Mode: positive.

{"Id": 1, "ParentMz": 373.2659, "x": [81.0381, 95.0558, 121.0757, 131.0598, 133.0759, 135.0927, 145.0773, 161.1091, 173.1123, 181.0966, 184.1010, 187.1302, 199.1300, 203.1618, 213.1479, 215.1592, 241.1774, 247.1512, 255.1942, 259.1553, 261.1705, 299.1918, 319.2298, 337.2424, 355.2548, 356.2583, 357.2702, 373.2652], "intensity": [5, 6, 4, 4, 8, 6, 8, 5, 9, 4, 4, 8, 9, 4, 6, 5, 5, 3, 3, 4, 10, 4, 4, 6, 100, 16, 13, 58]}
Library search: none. No confident formula. Mass differences fit H2O to 355.2548. Small ions: 133.0759 C8H9N2+. Retention 4.7 min.

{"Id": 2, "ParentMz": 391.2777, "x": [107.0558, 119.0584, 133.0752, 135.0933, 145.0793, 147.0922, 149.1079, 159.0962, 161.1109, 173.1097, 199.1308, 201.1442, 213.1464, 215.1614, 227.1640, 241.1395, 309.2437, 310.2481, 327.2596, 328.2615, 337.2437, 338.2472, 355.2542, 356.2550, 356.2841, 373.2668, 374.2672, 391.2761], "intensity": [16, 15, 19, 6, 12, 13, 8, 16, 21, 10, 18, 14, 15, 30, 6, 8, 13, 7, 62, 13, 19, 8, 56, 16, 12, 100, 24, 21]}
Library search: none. No confident formula. Mass differences fit 2 H2O to 355.2542, 3 H2O to 337.2437, CH2O2 + H2O to 327.2596. Small ions: 133.0752 C8H9N2+. Retention 4.7 min.

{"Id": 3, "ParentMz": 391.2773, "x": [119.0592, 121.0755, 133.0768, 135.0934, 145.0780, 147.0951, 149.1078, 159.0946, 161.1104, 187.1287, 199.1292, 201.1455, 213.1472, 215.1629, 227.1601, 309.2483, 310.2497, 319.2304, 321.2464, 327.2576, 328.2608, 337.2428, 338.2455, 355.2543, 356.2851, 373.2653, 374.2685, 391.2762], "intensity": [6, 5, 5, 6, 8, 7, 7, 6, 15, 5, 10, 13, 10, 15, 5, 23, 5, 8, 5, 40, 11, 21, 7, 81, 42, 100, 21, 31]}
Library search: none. No confident formula. Mass differences fit H2O to 373.2653, 2 H2O to 355.2543, 3 H2O to 337.2428. Small ions: 149.1078 C9H13N2+, 121.0755 C7H9N2+. Retention 4.8 min.

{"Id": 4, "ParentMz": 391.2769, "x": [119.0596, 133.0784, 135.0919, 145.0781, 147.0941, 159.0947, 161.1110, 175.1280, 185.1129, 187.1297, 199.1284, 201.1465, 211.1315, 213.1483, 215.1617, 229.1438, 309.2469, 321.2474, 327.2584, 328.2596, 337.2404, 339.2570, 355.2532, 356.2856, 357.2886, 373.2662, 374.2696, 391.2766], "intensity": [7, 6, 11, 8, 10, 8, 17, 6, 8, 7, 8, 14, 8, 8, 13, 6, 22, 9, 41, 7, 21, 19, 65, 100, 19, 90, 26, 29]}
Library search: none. No confident formula. Mass differences fit 2 H2O to 355.2532, CH2O2 + H2O to 327.2584. Small ions: 135.0919 C8H11N2+, 119.0596 C7H7N2+. Retention 4.8 min.

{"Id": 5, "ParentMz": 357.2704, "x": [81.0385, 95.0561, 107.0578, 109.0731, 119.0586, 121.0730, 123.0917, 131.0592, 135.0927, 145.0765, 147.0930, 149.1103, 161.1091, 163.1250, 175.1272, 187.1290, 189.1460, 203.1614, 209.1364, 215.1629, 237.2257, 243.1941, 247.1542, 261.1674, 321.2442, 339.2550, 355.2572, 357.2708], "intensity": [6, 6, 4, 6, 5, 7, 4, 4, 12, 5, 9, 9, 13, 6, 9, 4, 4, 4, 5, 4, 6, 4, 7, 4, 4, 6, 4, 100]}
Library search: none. No confident formula. Small ions: 145.0765 C9H9N2+, 123.0917 C7H11N2+. Retention 4.8 min.

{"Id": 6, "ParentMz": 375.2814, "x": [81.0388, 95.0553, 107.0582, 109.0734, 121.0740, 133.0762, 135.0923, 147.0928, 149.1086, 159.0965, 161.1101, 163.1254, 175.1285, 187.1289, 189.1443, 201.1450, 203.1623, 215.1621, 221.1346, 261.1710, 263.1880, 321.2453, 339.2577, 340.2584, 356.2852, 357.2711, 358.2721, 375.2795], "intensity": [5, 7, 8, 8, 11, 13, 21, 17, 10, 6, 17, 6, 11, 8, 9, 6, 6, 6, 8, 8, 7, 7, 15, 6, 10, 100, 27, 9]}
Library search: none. No confident formula. Mass differences fit 2 H2O to 339.2577. Small ions: 133.0762 C8H9N2+. Retention 4.8 min.

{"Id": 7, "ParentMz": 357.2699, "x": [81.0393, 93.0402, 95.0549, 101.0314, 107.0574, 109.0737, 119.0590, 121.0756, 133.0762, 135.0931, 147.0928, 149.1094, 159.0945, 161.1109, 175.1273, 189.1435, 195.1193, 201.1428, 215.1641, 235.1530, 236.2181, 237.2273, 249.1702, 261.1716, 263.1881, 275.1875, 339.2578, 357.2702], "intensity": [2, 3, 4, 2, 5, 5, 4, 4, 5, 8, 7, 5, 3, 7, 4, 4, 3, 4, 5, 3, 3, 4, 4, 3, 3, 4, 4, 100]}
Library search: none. No confident formula. Mass differences fit H2O to 339.2578. Small ions: 133.0762 C8H9N2+, 121.0756 C7H9N2+. Retention 4.8 min.

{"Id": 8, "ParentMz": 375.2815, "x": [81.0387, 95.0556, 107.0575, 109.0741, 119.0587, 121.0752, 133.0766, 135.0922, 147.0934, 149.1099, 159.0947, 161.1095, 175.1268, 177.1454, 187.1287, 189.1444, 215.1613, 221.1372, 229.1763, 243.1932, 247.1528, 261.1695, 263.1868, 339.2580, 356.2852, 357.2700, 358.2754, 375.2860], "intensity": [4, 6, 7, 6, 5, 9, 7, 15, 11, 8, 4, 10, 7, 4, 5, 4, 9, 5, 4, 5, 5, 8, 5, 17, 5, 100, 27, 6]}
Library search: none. No confident formula. Mass differences fit H2O to 357.2700, 2 H2O to 339.2580. Small ions: 121.0752 C7H9N2+. Retention 4.8 min.

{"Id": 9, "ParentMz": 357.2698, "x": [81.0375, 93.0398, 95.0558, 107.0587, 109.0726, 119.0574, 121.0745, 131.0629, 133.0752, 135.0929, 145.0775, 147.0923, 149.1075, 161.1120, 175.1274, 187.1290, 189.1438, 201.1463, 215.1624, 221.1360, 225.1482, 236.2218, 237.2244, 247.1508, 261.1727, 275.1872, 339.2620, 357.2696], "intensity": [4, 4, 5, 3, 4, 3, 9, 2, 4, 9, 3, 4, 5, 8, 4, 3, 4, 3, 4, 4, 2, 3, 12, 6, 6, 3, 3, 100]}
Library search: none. No confident formula. Small ions: 149.1075 C9H13N2+, 133.0752 C8H9N2+. Retention 4.8 min.

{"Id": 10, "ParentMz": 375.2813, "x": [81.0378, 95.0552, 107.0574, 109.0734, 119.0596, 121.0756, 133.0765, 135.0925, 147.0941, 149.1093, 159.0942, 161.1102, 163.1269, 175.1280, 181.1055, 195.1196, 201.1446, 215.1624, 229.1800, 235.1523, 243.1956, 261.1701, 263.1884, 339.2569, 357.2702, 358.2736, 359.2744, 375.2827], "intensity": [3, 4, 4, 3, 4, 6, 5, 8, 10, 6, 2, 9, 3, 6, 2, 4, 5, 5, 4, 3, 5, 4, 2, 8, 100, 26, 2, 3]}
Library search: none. No confident formula. Mass differences fit H2O to 357.2702. Small ions: 121.0756 C7H9N2+. Retention 4.9 min.

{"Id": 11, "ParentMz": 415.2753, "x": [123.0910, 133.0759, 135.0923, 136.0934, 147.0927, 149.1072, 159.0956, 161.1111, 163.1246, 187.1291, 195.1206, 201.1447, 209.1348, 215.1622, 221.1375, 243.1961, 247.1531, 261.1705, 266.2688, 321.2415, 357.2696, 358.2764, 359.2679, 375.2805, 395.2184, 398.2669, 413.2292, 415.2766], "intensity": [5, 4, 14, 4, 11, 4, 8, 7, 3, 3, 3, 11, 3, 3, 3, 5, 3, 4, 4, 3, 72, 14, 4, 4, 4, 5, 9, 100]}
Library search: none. No confident formula. Small ions: 149.1072 C9H13N2+, 133.0759 C8H9N2+, 123.0910 C7H11N2+. Retention 4.9 min.

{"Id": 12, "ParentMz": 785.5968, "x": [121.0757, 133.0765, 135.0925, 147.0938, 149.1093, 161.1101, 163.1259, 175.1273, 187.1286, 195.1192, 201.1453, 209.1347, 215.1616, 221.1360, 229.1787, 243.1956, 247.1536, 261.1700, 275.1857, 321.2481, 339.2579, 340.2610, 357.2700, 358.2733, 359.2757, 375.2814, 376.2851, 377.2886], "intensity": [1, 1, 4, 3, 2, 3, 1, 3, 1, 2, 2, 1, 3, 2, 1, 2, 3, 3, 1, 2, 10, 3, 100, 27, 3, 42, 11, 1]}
Best ion formula, uncertain: C48H81O8+. Some main peaks are unassigned, so the spectrum may be mixed. Retention 4.9 min.

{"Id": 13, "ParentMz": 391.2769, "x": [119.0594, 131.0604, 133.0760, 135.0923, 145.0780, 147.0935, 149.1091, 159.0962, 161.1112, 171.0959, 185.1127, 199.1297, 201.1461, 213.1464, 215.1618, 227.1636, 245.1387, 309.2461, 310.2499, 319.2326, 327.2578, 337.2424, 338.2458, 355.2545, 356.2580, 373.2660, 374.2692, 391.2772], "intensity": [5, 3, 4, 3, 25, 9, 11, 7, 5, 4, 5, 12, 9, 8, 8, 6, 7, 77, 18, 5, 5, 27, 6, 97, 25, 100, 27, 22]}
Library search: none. No confident formula. Mass differences fit 2 H2O to 355.2545, 3 H2O to 337.2424. Retention 4.9 min.

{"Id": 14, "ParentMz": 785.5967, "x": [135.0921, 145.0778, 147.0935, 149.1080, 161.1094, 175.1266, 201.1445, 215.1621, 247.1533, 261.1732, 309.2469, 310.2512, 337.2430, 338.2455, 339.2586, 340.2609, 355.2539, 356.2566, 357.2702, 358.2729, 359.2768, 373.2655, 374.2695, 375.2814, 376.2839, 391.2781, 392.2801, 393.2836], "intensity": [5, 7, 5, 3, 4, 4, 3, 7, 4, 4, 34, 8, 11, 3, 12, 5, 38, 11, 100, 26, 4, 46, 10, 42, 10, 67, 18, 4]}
Best ion formula, uncertain: C48H81O8+. A better scan would help confirm this. Some main peaks are unassigned, so the spectrum may be mixed. Retention 4.9 min.

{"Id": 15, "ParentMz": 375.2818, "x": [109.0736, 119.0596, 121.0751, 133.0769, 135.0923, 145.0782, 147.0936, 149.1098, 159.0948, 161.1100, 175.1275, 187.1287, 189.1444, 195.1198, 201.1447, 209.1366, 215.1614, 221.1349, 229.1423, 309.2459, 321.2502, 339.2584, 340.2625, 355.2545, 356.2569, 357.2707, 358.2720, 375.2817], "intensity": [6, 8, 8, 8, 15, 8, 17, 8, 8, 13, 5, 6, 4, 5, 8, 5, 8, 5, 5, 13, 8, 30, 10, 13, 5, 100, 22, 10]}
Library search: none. No confident formula. Mass differences fit H2O to 357.2707, 2 H2O to 339.2584. Small ions: 119.0596 C7H7N2+. Retention 4.9 min.

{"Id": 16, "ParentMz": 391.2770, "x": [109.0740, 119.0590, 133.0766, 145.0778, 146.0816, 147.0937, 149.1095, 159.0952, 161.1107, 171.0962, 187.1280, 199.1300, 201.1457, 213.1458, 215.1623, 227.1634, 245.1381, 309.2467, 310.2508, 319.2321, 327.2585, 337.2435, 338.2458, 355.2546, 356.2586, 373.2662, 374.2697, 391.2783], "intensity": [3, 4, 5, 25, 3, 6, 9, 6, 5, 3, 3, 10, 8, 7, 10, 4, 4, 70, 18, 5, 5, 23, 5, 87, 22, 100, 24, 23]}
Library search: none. No confident formula. Mass differences fit 2 H2O to 355.2546, 3 H2O to 337.2435. Retention 4.9 min.

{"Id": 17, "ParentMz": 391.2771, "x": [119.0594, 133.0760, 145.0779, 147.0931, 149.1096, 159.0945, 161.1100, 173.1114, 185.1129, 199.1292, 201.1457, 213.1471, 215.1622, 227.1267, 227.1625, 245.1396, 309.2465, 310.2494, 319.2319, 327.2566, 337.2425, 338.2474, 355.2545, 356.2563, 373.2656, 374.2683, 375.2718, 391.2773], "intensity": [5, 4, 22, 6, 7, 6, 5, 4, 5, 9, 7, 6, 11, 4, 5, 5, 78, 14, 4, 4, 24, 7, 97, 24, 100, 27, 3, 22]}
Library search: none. No confident formula. Mass differences fit H2O to 373.2656, 2 H2O to 355.2545, 3 H2O to 337.2425. Retention 4.9 min.

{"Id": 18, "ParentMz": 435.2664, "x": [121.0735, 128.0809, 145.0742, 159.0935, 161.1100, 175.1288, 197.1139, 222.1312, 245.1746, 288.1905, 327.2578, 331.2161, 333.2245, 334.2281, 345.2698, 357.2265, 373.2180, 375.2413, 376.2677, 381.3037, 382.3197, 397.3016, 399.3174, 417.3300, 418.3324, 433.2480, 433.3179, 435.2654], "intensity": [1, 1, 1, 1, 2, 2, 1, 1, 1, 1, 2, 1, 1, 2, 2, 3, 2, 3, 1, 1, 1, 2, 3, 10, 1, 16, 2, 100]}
Best ion formula, uncertain: C27H35N2O3+. Retention 5.0 min.

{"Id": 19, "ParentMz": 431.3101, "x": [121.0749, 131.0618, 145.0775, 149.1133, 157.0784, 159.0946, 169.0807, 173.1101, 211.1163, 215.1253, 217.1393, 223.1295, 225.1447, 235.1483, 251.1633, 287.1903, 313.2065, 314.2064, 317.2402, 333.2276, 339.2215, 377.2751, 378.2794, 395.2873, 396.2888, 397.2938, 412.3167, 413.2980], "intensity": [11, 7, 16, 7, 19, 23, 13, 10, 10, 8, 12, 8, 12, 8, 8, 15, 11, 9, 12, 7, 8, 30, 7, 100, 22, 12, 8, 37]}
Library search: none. No confident formula. Mass differences fit H2O to 413.2980, 2 H2O to 395.2873, 3 H2O to 377.2751. Retention 5.0 min.

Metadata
Source: Homo sapiens
MS platform: maXis
This injection: material: feces on swab; treatment: storage in 100% ethanol
Dataset: 20200205 FecalKit LCMS Evaluation
